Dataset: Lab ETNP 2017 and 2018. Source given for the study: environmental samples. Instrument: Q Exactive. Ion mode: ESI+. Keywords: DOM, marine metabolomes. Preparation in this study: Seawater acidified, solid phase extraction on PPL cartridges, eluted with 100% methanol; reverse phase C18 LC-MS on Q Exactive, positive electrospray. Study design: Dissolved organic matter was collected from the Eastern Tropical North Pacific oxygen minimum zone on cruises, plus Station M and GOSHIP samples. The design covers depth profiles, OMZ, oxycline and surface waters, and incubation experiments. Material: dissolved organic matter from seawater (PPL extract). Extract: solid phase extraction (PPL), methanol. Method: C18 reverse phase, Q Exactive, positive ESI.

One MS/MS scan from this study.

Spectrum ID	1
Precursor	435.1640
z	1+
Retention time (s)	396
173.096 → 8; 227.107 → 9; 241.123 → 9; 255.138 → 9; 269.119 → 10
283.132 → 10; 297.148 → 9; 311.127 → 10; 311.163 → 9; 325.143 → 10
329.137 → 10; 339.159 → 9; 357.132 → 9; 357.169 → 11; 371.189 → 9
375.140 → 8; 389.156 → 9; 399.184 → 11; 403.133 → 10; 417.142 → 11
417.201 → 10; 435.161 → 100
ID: Probably not a sample metabolite as such: calcium adduct ion, CaC16H31N2O9+. Estimated probability 0.51.
